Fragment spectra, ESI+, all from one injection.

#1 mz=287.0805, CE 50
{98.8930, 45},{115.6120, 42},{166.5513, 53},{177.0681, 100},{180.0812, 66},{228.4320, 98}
Best ion formula, uncertain: C9H21O6P2+. This scan alone may not settle the call. Some main peaks are unassigned, so the spectrum may be mixed. Retention 882 s.

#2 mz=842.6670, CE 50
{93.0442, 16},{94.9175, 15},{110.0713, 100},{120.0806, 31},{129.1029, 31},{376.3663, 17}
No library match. No confident formula. Retention 882 s.

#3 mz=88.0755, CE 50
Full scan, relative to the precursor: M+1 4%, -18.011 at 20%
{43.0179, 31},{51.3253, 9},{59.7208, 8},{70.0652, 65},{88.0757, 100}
Ion C4H10NO+, likely [M+H]+ of C4H9NO; structure open. Confidence 0.88. Retention 882 s.
Assigned peaks: 88.0757 precursor; 70.0652 C4H8N+ (H2O lost); 43.0179 C2H3O+ (C2H7N lost)
Ranked candidates for C4H9NO [M+H]+: Dimethylacetamide, CC(=O)N(C)C 0.12; 3-aminobutan-2-one, CC(=O)C(C)N 0.07; pyrrolidin-3-ol, OC1CCNC1 0.04; 2-(1-Aziridinyl)ethanol, OCCN1CC1 0.03; none of these 0.74

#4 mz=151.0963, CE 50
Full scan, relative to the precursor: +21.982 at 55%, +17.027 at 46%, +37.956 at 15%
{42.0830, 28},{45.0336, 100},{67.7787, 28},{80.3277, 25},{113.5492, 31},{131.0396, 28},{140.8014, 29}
The ion is C6H15O4+. This scan alone may not settle the call. Some main peaks are unassigned, so the spectrum may be mixed. Retention 882 s.

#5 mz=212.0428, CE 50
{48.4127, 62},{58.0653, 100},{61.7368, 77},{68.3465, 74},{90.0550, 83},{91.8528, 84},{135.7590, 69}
Best ion formula, uncertain: C4H11N3O5P+. This scan alone may not settle the call. Some main peaks are unassigned, so the spectrum may be mixed. Retention 882 s.

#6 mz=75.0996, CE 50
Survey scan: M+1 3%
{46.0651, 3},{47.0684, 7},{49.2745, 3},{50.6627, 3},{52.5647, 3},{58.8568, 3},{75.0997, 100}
The ion is C4H12N+. The selected precursor is its M+1 isotope peak. Retention 883 s.

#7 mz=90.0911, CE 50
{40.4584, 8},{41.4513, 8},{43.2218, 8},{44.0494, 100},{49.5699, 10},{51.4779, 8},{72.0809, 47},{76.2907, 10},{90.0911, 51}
Ion C4H12NO+, likely [M+H]+ of C4H11NO; structure open. Class: Organonitrogen compounds. Confidence 0.99. The spectrum may be mixed. Retention 883 s.
Assigned peaks: 90.0911 precursor; 72.0809 C4H10N+ (H2O lost); 44.0494 C2H6N+ (C2H6O lost)
Ranked candidates for C4H11NO [M+H]+: 2-(ethylamino)ethanol, CCNCCO 0.27; Dimethylethanolamine, CN(C)CCO 0.25; 3-(methylamino)propan-1-ol, CNCCCO 0.05; none of these 0.43

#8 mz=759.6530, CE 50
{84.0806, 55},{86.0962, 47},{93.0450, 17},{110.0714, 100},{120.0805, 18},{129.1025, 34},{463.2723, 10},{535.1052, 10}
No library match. No confident formula. The spectrum may be mixed. Retention 883 s.

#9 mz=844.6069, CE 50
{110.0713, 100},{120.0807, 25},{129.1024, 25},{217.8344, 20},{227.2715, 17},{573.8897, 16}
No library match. No confident formula. The spectrum may be mixed. Retention 883 s.

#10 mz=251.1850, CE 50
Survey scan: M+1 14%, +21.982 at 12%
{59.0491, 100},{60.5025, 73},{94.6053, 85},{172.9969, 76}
The ion is C12H27O5+. This scan alone may not settle the call. Some main peaks are unassigned, so the spectrum may be mixed. Retention 883 s.

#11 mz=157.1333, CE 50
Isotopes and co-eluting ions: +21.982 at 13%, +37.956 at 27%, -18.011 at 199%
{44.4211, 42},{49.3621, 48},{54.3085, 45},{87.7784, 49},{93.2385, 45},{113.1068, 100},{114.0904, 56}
Ion C8H17N2O+, likely [M+H]+ of C8H16N2O; structure open. Some main peaks are unassigned, so the spectrum may be mixed. Retention 883 s.

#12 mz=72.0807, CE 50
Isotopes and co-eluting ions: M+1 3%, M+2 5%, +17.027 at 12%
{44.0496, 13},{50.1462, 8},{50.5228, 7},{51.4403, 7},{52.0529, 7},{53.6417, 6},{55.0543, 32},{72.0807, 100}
Ion C4H10N+, likely [M+H]+ of C4H9N; structure open. Confidence 0.86. Retention 884 s.
Assigned peaks: 72.0807 precursor; 55.0543 C4H7+ (NH3 lost); 44.0496 C2H6N+ (C2H4 lost)
Ranked candidates for C4H9N [M+H]+: Pyrrolidine, C1CCNC1 0.18; none of these 0.82

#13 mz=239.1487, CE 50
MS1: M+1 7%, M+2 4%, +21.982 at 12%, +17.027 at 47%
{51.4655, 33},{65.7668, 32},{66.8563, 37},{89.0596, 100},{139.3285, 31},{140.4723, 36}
The ion is C10H23O6+. This scan alone may not settle the call. Some main peaks are unassigned, so the spectrum may be mixed. Retention 884 s.

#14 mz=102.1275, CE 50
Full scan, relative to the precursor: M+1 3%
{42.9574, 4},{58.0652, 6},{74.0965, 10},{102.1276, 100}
Ion C6H16N+, likely [M+H]+ of C6H15N; structure open. Confidence 0.83. Retention 884 s.
Assigned peaks: 102.1276 precursor; 74.0965 C4H12N+ (C2H4 lost); 58.0652 C3H8N+ (C3H8 lost)
Ranked candidates for C6H15N [M+H]+: Triethylamine, CCN(CC)CC 0.41; hexylamine, CCCCCCN 0.18; methanidyl(pentan-2-yl)azanium, [CH2-][NH2+]C(C)CCC 0.05; none of these 0.36

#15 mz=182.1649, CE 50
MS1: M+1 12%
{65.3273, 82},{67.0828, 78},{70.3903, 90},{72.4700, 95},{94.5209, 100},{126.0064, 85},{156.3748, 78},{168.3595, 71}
Best ion formula, uncertain: C10H20N3+. This scan alone may not settle the call. Some main peaks are unassigned, so the spectrum may be mixed. Retention 884 s.

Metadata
Organism: Homo sapiens (uninfected)
MS platform: Thermo Orbitrap Exploris 240
This injection: material: red blood cells; health: uninfected; treatment: vehicle (DMSO); time: 12 h; chromatography: HILIC; Atlantis Premier BEH Z-HILIC (100 x 2.1mm, 1.7um)
Title: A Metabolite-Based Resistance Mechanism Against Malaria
